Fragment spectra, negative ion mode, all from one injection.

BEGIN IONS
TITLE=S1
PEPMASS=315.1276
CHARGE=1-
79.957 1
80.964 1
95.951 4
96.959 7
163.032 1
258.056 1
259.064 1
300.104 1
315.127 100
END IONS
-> Best ion formula, uncertain: C15H23O5S-. A better scan would help confirm this. Observed at 59 s. Energy setting: 21.5.

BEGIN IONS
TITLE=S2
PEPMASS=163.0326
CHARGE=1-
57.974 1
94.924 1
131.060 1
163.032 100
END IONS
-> Likely inorganic or metal-containing ion. (p = 0.80). Observed at 60 s. Energy setting: 21.5.

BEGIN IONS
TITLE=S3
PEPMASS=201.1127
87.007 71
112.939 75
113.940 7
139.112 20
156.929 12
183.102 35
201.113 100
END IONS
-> Likely formula C10H18O4 ([M-H]-, ion C10H17O4-). Observed at 60 s. Energy setting: 21.5.

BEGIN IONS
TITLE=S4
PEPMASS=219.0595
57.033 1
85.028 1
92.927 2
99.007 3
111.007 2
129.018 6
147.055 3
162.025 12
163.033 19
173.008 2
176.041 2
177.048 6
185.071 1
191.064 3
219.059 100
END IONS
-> Neutral losses: C2H2O to 177.048. The spectrum may be mixed. Observed at 60 s. Energy setting: 21.5.

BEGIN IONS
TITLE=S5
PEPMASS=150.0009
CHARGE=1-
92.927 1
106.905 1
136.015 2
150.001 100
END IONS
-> Likely inorganic or metal-containing ion. A better scan would help confirm this. (p = 0.78). Observed at 60 s. Energy setting: 21.5.

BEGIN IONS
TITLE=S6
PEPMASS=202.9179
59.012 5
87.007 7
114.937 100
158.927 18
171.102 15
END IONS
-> Likely inorganic or metal-containing ion. A better scan would help confirm this. (p = 0.78). Observed at 60 s. Energy setting: 21.5.

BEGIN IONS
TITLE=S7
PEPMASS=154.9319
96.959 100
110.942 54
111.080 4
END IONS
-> Likely inorganic or metal-containing ion. (p = 0.80) The spectrum may be mixed. Observed at 60 s. Energy setting: 21.5.

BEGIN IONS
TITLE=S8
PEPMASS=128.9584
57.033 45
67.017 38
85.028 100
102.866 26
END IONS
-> Likely inorganic or metal-containing ion. A better scan would help confirm this. (p = 0.78). Observed at 61 s. Energy setting: 21.5.

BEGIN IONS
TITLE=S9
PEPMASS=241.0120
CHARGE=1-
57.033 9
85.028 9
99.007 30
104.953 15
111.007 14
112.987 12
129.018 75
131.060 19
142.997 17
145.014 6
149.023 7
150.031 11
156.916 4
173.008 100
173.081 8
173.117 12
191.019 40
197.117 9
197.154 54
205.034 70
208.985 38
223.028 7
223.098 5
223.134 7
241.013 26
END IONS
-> Best ion formula, uncertain: C7H10ClO7-. Another ion of the same compound would help confirm this. Observed at 61 s. Energy setting: 21.5.

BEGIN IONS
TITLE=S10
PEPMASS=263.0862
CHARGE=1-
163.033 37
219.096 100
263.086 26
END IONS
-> Likely formula C13H16N2O2S ([M-H]-, ion C13H15N2O2S-). (p = 0.87). Observed at 61 s. Energy setting: 21.5.
Peaks:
- 163.033: C8H7N2S-
- 219.096: C12H15N2S- (loss of CO2)
- 263.086: precursor
Chance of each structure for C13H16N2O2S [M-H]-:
- Cc1cc(C)c(C#N)c(SC(C(=O)O)C(C)C)n1 (39%)
- 2-[(6-methyl-1H-benzimidazol-2-yl)sulfanyl]pentanoic acid, CCCC(Sc1nc2ccc(C)cc2[nH]1)C(=O)O (9%)
- Cc1ccc2nc(SC(C(=O)O)C(C)C)[nH]c2c1 (9%)
- Cc1cc(SC(C(=O)O)C(C)C)c(C#N)c(C)n1 (3%)
- none of these (40%)

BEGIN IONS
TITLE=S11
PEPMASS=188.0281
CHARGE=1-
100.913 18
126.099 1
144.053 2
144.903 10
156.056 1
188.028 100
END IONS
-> Likely inorganic or metal-containing ion. (p = 0.80). Observed at 61 s. Energy setting: 21.5.

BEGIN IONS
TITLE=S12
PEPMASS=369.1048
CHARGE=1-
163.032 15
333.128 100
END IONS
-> Neutral losses: HCl to 333.128. Tentative formulas, best first: C17H22ClN2O3S- (score 0.54, explains 65%). Top candidate: [M-H]- of C17H23ClN2O3S. Under C17H22ClN2O3S-: peaks explained: 333.128 C17H21N2O3S-, 163.032 C10H8Cl-. Observed at 61 s. Energy setting: 21.5.

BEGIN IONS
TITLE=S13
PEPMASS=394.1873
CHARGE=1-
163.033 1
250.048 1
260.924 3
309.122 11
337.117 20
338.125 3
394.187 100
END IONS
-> Best ion formula, uncertain: C20H28NO7-. A better scan would help confirm this. (p = 0.76). Observed at 61 s. Energy setting: 21.5.
Peaks:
- 309.122: C15H19NO6-•
- 337.117: C16H19NO7-•
- 338.125: C16H20NO7- (loss of C4H8)
- 394.187: precursor

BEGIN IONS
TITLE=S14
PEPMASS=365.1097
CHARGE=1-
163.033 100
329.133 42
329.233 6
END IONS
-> Best ion formula, uncertain: C18H22ClN2O2S-. (p = 0.51). Observed at 62 s. Energy setting: 21.5.
Peaks:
- 329.133: C18H21N2O2S- (loss of HCl)

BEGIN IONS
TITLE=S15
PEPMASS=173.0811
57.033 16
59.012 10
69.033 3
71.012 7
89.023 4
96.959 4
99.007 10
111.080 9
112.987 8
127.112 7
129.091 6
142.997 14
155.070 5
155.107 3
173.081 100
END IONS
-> Neutral losses: H2O to 155.070, CO2 to 129.091. The spectrum may be mixed. Observed at 62 s. Energy setting: 21.5.

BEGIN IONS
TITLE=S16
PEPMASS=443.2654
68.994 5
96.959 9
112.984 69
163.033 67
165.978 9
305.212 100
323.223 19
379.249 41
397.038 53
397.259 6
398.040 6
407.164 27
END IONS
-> Composition C23H39O8-; not identified further. Some main peaks are unassigned, so the spectrum may be mixed. Observed at 62 s. Energy setting: 21.5.

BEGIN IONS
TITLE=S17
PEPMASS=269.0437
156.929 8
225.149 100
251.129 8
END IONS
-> Best ion formula, uncertain: C9H14ClO7-. Another ion of the same compound would help confirm this. Some main peaks are unassigned, so the spectrum may be mixed. The spectrum may be mixed. Observed at 62 s. Energy setting: 21.5.

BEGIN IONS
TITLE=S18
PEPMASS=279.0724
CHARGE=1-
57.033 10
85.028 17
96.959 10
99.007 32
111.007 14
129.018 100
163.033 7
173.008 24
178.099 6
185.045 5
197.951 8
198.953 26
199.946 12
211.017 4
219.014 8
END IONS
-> Composition C10H15O9-; not identified further. Observed at 62 s. Energy setting: 21.5.

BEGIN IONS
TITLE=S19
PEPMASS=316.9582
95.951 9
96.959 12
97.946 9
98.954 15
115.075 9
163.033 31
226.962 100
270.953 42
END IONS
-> Likely inorganic or metal-containing ion. (p = 0.80) The spectrum may be mixed. Observed at 62 s. Energy setting: 21.5.

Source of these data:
Source: Solanum lycopersicum
Mass spectrometer: Thermo Q Exactive Plus Orbitrap
Study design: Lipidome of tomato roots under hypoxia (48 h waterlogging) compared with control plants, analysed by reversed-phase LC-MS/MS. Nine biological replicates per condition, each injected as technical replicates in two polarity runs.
Material: roots
Extract: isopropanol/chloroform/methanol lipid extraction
Method: C30 reversed phase, negative mode
Treatment: control (no waterlogging)
Strain: Moneymaker
Data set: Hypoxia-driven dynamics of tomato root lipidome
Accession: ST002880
